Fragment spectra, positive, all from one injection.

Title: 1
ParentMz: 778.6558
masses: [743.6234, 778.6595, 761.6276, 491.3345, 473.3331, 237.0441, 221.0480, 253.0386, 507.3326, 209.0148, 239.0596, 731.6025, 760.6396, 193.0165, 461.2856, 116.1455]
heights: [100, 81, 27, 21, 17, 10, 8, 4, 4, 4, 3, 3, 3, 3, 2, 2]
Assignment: Mass differences fit NH3 to 761.6276, H2O + NH3 to 743.6234. No confident formula. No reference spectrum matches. RT = 826 s

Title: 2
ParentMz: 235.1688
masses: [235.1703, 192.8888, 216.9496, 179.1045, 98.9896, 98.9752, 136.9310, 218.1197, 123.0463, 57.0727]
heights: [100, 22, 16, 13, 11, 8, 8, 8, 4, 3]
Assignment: Tentative composition C15H23O2+. A better scan would help confirm this. RT = 1088 s

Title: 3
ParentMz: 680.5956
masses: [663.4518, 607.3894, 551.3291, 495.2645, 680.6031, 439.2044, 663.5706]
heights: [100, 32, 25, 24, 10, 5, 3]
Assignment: Ion formula C45H78NO3+; adduct and structure open. A better scan would help confirm this. Some main peaks are unassigned, so the spectrum may be mixed. RT = 605 s

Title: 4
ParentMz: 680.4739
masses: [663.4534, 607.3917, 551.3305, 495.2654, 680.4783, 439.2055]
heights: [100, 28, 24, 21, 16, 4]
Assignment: [M+NH4]+ of C42H63O4P; probably Tris(2,4-di-tert-butylphenyl)phosphate, CC(C)(C)c1ccc(OP(=O)(Oc2ccc(C(C)(C)C)cc2C(C)(C)C)Oc2ccc(C(C)(C)C)cc2C(C)(C)C)c(C(C)(C)C)c1 or a near isomer. Confidence 0.78. RT = 689 s.
Chance of each structure for C42H63O4P [M+NH4]+: Tris(2,4-di-tert-butylphenyl)phosphate, CC(C)(C)c1ccc(OP(=O)(Oc2ccc(C(C)(C)C)cc2C(C)(C)C)Oc2ccc(C(C)(C)C)cc2C(C)(C)C)c(C(C)(C)C)c1, p=0.36 | tris(3,5-ditert-butylphenyl) phosphate, CC(C)(C)c1cc(OP(=O)(Oc2cc(C(C)(C)C)cc(C(C)(C)C)c2)Oc2cc(C(C)(C)C)cc(C(C)(C)C)c2)cc(C(C)(C)C)c1, p=0.04 | not listed, p=0.60
Annotated peaks: 495.2654 C30H40O4P+ | 551.3305 C34H48O4P+ | 607.3917 C38H56O4P+ (C4H11N lost) | 663.4534 C42H64O4P+ (NH3 lost) | 680.4783 C42H67NO4P+ (precursor)

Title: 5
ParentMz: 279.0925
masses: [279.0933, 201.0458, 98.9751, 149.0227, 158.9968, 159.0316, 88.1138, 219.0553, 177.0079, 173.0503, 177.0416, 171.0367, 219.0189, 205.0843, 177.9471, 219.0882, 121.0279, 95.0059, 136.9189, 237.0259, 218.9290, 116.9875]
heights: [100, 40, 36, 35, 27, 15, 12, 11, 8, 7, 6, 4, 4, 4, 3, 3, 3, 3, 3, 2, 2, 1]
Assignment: Triphenylphosphine oxide, O=P(c1ccccc1)(c1ccccc1)c1ccccc1 or a close isomer (C18H15OP, [M+H]+). RT = 1074 s

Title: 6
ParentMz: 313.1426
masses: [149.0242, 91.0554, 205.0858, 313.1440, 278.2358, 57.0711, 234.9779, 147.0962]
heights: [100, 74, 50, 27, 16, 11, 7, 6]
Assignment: [M+H]+ of C19H20O4; probably Benzyl butyl phthalate, CCCCOC(=O)c1ccccc1C(=O)OCc1ccccc1 or a near isomer. Confidence 0.80. RT = 397 s.
Chance of each structure for C19H20O4 [M+H]+: Benzyl butyl phthalate, CCCCOC(=O)c1ccccc1C(=O)OCc1ccccc1, p=0.44 | not listed, p=0.56
Annotated peaks: 57.0711 C4H9+ | 91.0554 C7H7+ | 149.0242 C8H5O3+ | 205.0858 C12H13O3+ | 313.1440 C19H21O4+ (precursor)

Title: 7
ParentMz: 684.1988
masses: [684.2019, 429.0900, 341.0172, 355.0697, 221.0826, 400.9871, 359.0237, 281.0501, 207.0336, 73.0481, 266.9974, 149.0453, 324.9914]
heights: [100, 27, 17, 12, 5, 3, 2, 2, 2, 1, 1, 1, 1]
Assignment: Reads as siloxane background ion. Confidence 0.95. RT = 491 s

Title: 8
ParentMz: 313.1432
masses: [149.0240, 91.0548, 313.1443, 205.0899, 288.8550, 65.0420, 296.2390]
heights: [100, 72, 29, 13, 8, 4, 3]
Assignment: [M+H]+ of C19H20O4; probably Benzyl butyl phthalate, CCCCOC(=O)c1ccccc1C(=O)OCc1ccccc1 or a near isomer. Confidence 0.81. RT = 1084 s.
Chance of each structure for C19H20O4 [M+H]+: Benzyl butyl phthalate, CCCCOC(=O)c1ccccc1C(=O)OCc1ccccc1, p=0.45 | not listed, p=0.55
Annotated peaks: 91.0548 C7H7+ | 149.0240 C8H5O3+ | 313.1443 C19H21O4+ (precursor)

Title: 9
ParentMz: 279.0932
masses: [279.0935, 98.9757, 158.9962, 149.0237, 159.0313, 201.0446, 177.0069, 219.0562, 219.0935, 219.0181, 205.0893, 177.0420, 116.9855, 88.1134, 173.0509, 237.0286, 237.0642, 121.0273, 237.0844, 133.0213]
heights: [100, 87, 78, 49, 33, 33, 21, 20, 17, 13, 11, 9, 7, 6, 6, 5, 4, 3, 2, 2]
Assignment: Ion formula C18H16OP+; adduct and structure open. Some main peaks are unassigned, so the spectrum may be mixed. RT = 397 s

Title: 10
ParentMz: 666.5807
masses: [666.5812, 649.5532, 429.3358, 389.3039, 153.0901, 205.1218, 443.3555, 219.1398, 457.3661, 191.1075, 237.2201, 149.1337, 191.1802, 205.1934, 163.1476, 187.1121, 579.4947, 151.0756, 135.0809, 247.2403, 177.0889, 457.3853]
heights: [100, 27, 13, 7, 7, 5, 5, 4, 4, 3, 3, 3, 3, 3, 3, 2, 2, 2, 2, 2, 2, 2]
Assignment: Ion C44H76NO3+, likely [M+NH4]+ of C44H72O3; structure open. Confidence 0.85. RT = 590 s.
Chance of each structure for C44H72O3 [M+NH4]+: CCCCCCCCCCCCCCCC(=O)Oc1cc2c(c(C)c1C)OC(C)(CCC=C(C)CCC=C(C)CCC=C(C)C)CC2 (in silico), p=0.18 | not listed, p=0.82
Annotated peaks: 135.0809 C9H11O+ | 149.1337 C11H17+ | 151.0756 C9H11O2+ | 153.0901 C9H13O2+ | 163.1476 C12H19+ | 187.1121 C13H15O+ | 191.1075 C12H15O2+ | 191.1802 C14H23+ | 205.1218 C13H17O2+ | 205.1934 C15H25+ | 219.1398 C14H19O2+ | 237.2201 C16H29O+ | 247.2403 C18H31+ | 389.3039 C25H41O3+ | 429.3358 C28H45O3+ | 443.3555 C29H47O3+ | 457.3661 C30H49O3+ | 649.5532 C44H73O3+ (NH3 lost) | 666.5812 C44H76NO3+ (precursor)

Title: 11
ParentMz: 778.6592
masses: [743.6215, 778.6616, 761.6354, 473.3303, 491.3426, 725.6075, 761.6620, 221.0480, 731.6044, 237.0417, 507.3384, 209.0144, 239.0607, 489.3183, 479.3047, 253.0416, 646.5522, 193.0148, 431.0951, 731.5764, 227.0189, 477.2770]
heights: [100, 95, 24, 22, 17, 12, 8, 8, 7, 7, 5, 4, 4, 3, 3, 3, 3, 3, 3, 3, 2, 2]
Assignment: Mass differences fit NH3 to 761.6354, H2O + NH3 to 743.6215. No confident formula. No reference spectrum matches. RT = 552 s

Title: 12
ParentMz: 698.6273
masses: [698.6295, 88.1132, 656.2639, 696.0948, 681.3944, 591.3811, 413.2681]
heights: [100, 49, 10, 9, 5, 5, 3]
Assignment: Tentative composition C42H84NO6+. Confidence 0.50. RT = 499 s.
Annotated peaks: 88.1132 C5H14N+ | 698.6295 C42H84NO6+ (precursor)

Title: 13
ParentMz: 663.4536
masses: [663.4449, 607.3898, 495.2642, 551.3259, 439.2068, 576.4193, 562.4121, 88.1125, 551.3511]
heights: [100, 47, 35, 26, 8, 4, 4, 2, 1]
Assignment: Mass differences fit C4H8 to 607.3898. No confident formula. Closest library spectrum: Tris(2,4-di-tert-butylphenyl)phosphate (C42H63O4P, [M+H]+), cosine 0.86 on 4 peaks; too weak to name it. RT = 873 s

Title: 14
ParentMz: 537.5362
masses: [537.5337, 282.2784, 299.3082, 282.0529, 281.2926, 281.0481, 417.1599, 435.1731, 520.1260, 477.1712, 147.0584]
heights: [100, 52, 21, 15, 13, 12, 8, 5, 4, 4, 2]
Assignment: [M+H]+ of C34H68N2O2; a weak lead is N-[2-(hexadecanoylamino)ethyl]hexadecanamide, CCCCCCCCCCCCCCCC(=O)NCCNC(=O)CCCCCCCCCCCCCCC or something close to it. Confidence 0.69. RT = 431 s.
Chance of each structure for C34H68N2O2 [M+H]+: N-[2-(hexadecanoylamino)ethyl]hexadecanamide, CCCCCCCCCCCCCCCC(=O)NCCNC(=O)CCCCCCCCCCCCCCC, p=0.69 | 2-hexyl-N-[2-(2-hexyldecanoylamino)ethyl]decanamide, CCCCCCCCC(CCCCCC)C(=O)NCCNC(=O)C(CCCCCC)CCCCCCCC, p=0.04 | not listed, p=0.27
Annotated peaks: 282.2784 C18H36NO+ | 299.3082 C18H39N2O+ | 537.5337 C34H69N2O2+ (precursor)

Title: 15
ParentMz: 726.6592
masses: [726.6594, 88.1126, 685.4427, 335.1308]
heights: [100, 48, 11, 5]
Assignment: Tentative composition C44H88NO6+. A better scan would help confirm this. Confidence 0.88. RT = 526 s

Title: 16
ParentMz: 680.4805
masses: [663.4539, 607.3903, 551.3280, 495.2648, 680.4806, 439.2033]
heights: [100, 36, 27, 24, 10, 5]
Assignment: [M+NH4]+ of C42H63O4P; probably Tris(2,4-di-tert-butylphenyl)phosphate, CC(C)(C)c1ccc(OP(=O)(Oc2ccc(C(C)(C)C)cc2C(C)(C)C)Oc2ccc(C(C)(C)C)cc2C(C)(C)C)c(C(C)(C)C)c1 or a near isomer. Confidence 0.78. RT = 461 s.
Chance of each structure for C42H63O4P [M+NH4]+: Tris(2,4-di-tert-butylphenyl)phosphate, CC(C)(C)c1ccc(OP(=O)(Oc2ccc(C(C)(C)C)cc2C(C)(C)C)Oc2ccc(C(C)(C)C)cc2C(C)(C)C)c(C(C)(C)C)c1, p=0.39 | tris(3,5-ditert-butylphenyl) phosphate, CC(C)(C)c1cc(OP(=O)(Oc2cc(C(C)(C)C)cc(C(C)(C)C)c2)Oc2cc(C(C)(C)C)cc(C(C)(C)C)c2)cc(C(C)(C)C)c1, p=0.04 | not listed, p=0.57
Annotated peaks: 439.2033 C26H32O4P+ | 495.2648 C30H40O4P+ | 551.3280 C34H48O4P+ | 607.3903 C38H56O4P+ (C4H11N lost) | 663.4539 C42H64O4P+ (NH3 lost) | 680.4806 C42H67NO4P+ (precursor)

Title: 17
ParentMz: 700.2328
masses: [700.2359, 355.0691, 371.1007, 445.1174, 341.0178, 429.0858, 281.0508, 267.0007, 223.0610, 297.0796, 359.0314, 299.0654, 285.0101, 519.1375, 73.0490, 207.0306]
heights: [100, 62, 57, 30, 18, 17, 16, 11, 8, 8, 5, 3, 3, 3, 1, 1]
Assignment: No confident formula. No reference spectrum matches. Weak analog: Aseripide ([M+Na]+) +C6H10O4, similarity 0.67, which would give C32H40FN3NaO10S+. RT = 413 s

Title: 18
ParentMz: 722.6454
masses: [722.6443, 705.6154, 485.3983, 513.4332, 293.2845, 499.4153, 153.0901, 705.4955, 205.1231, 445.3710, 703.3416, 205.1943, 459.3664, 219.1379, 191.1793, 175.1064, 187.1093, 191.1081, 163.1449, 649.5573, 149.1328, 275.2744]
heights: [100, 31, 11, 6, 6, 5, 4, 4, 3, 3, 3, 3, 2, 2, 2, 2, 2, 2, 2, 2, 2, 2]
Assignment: Tentative composition C48H84NO3+. A better scan would help confirm this. Confidence 0.68. RT = 628 s.
Chance of each structure for C48H80O3 [M+NH4]+: CCCCCCCCCCCCCCCCCCCC(=O)Oc1cc2c(c(C)c1C)OC(C)(CCC=C(C)CCC=C(C)CCC=C(C)C)CC2 (in silico), p=0.11 | not listed, p=0.89
Annotated peaks: 149.1328 C11H17+ | 153.0901 C9H13O2+ | 191.1081 C12H15O2+ | 191.1793 C14H23+ | 205.1231 C13H17O2+ | 205.1943 C15H25+ | 219.1379 C14H19O2+ | 275.2744 C20H35+ | 293.2845 C20H37O+ | 445.3710 C29H49O3+ | 485.3983 C32H53O3+ | 499.4153 C33H55O3+ | 513.4332 C34H57O3+ | 649.5573 C44H73O3+ (C4H11N lost) | 705.6154 C48H81O3+ (NH3 lost) | 722.6443 C48H84NO3+ (precursor)

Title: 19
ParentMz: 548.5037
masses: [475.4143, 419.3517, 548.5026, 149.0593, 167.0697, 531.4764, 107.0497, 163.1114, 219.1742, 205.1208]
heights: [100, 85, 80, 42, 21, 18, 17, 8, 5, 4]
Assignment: [M+NH4]+ of C35H62O3; probably Irganox 1076, CCCCCCCCCCCCCCCCCCOC(=O)CCc1cc(C(C)(C)C)c(O)c(C(C)(C)C)c1 or a near isomer. Confidence 0.90. RT = 495 s.
Chance of each structure for C35H62O3 [M+NH4]+: Irganox 1076, CCCCCCCCCCCCCCCCCCOC(=O)CCc1cc(C(C)(C)C)c(O)c(C(C)(C)C)c1, p=0.41 | not listed, p=0.59
Annotated peaks: 107.0497 C7H7O+ | 149.0593 C9H9O2+ | 163.1114 C11H15O+ | 167.0697 C9H11O3+ | 219.1742 C15H23O+ | 419.3517 C27H47O3+ | 475.4143 C31H55O3+ (C4H11N lost) | 531.4764 C35H63O3+ (NH3 lost) | 548.5026 C35H66NO3+ (precursor)

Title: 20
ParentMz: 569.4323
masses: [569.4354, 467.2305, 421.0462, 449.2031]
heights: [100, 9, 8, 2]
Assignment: Ion formula C35H62KO3+; adduct and structure open. Another ion of the same compound would help confirm this. RT = 496 s

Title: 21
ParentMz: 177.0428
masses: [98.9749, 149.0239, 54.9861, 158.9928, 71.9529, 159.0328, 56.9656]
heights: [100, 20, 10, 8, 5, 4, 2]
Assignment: Reads as metal adduct ion. Confidence 0.84. RT = 1088 s

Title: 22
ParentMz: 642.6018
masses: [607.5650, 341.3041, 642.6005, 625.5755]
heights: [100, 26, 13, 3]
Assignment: Tentative composition C39H80NO5+. RT = 536 s.
Annotated peaks: 341.3041 C21H41O3+ | 607.5650 C39H75O4+ (H2O + NH3 lost) | 642.6005 C39H80NO5+ (precursor)

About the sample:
Organism or sample type: Homo sapiens
This injection: material: lipid standards; run type: standard
Project: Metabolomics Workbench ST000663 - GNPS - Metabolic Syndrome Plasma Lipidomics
